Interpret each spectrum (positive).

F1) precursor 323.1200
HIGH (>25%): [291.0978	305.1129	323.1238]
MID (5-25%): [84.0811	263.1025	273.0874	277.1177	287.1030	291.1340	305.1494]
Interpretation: Small ions: 84.0811 C5H10N+. tR 2.7 min.

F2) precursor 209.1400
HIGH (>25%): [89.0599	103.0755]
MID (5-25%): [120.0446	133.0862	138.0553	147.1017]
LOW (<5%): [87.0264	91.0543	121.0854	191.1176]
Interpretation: Small ions: 147.1017 C7H15O3+, 138.0553 C7H8NO2+, 133.0862 C6H13O3+, 103.0755 C5H11O2+, 89.0599 C4H9O2+. tR 2.8 min.

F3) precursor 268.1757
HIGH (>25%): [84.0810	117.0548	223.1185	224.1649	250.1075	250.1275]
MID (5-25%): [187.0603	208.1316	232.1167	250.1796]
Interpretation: Ion formula probably C11H26NO6+. This scan alone may not settle the call. Confidence 0.87. tR 2.8 min.
Annotated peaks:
  117.0548 = C5H9O3+
  223.1185 = C9H19O6+ (C2H7N lost)

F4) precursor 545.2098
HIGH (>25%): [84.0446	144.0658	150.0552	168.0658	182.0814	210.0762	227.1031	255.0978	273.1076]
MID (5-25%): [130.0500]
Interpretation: Ion formula probably C22H33N4O12+. Confidence 0.89. tR 2.8 min.
Annotated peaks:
  84.0446 = C4H6NO+
  130.0500 = C5H8NO3+
  144.0658 = C6H10NO3+
  150.0552 = C8H8NO2+
  168.0658 = C8H10NO3+
  182.0814 = C9H12NO3+
  210.0762 = C10H12NO4+
  227.1031 = C10H15N2O4+
  255.0978 = C11H15N2O5+
  273.1076 = C11H17N2O6+

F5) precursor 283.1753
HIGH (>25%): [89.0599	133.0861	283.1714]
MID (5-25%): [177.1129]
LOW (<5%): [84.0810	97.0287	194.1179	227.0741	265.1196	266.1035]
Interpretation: Likely Hexaethylene glycol, OCCOCCOCCOCCOCCOCCO (C12H26O7, [M+H]+). Confidence 0.83. tR 2.8 min.
Chance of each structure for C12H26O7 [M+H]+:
  Hexaethylene glycol, OCCOCCOCCOCCOCCOCCO: 0.83
  none of these: 0.17
Annotated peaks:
  89.0599 = C4H9O2+ (piece *CCOCCO)
  133.0861 = C6H13O3+ (piece *CCOCCOCCO)
  177.1129 = C8H17O4+ (piece *CCOCCOCCOCCO)

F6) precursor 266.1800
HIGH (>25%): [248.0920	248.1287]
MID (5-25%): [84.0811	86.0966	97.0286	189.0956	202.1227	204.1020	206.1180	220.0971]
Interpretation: Small ions: 86.0966 C5H12N+. tR 2.8 min.

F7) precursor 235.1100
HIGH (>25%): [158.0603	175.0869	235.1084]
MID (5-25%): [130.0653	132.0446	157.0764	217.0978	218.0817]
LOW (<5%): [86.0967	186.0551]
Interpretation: Ion C12H15N2O3+, likely [M+H]+ of C12H14N2O3; structure open. Confidence 0.87. tR 2.8 min.
Annotated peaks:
  130.0653 = C9H8N+
  132.0446 = C8H6NO+
  157.0764 = C10H9N2+ (C2H6O3 lost)
  158.0603 = C10H8NO+ (C2H7NO2 lost)
  175.0869 = C10H11N2O+ (C2H4O2 lost)
  217.0978 = C12H13N2O2+ (H2O lost)
  218.0817 = C12H12NO3+ (NH3 lost)
  235.1084 = precursor

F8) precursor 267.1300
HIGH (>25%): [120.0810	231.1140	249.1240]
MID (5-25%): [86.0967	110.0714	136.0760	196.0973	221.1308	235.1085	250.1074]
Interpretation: Small ions: 86.0967 C5H12N+. tR 2.8 min.

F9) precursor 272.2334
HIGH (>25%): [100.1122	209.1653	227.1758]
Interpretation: Ranked ion formulas (unconfirmed): C14H30N3O2+ (score 0.83, explains 100%). The first would be C14H29N3O2 as [M+H]+. If C14H30N3O2+: main product ions: 227.1758 C12H23N2O2+, 209.1653 C12H21N2O+, 100.1122 C6H14N+. Neutral losses: C2H7N to 227.1758. tR 2.9 min.

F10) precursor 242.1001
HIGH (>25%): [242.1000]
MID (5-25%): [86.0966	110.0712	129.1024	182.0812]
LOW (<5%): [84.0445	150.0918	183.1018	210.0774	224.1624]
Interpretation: Ion formula probably C9H17NNaO5+. This scan alone may not settle the call. Confidence 0.71. tR 2.9 min.
Annotated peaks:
  84.0445 = C4H6NO+
  86.0966 = C5H12N+
  150.0918 = C9H12NO+ (H5NaO4 lost)
  182.0812 = C9H12NO3+ (H5NaO2 lost)
  242.1000 = precursor

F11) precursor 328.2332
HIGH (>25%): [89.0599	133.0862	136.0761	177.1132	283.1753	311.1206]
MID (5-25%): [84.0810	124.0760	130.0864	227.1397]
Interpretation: Ion formula probably C14H34NO7+. This scan alone may not settle the call. Confidence 0.79. tR 2.9 min.
Annotated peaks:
  89.0599 = C4H9O2+
  133.0862 = C6H13O3+
  177.1132 = C8H17O4+
  283.1753 = C12H27O7+ (C2H7N lost)

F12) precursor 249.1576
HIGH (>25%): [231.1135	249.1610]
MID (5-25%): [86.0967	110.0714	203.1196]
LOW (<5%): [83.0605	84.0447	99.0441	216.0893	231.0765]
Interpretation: Small ions: 99.0441 C5H7O2+, 86.0967 C5H12N+, 84.0447 C4H6NO+, 83.0605 C4H7N2+. tR 2.9 min.

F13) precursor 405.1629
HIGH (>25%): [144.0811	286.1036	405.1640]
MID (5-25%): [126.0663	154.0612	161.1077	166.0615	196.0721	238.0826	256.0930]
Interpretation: Ranked ion formulas (unconfirmed): C15H25N4O9+ (score 0.22, explains 100%). Small ions: 161.1077 C10H13N2+, 154.0612 C6H8N3O2+, 144.0811 C10H10N+, 126.0663 C5H8N3O+. tR 3.0 min.

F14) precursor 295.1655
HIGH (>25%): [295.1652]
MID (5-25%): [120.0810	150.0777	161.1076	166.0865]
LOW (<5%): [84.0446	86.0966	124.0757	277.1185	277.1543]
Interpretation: Ion formula probably C15H23N2O4+. Confidence 0.88. tR 3.0 min.
Annotated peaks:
  84.0446 = C4H6NO+
  86.0966 = C5H12N+
  120.0810 = C8H10N+
  124.0757 = C7H10NO+
  161.1076 = C10H13N2+
  166.0865 = C9H12NO2+
  277.1543 = C15H21N2O3+ (H2O lost)
  295.1652 = precursor

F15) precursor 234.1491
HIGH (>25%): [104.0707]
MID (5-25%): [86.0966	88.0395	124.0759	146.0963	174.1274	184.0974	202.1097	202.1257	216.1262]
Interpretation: Ranked ion formulas (unconfirmed): C14H20NO2+ (score 0.83, explains 53%). The first would be C14H19NO2 as [M+H]+. If C14H20NO2+: fragment formulas: 174.1274 C12H16N+, 146.0963 C10H12N+, 124.0759 C7H10NO+, 104.0707 C4H10NO2+, 88.0395 C3H6NO2+, 86.0966 C5H12N+. Neutral losses: C2H4O2 to 174.1274. tR 3.1 min.

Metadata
Source given for the study: environmental samples
Mass spectrometer: Q Exactive
Run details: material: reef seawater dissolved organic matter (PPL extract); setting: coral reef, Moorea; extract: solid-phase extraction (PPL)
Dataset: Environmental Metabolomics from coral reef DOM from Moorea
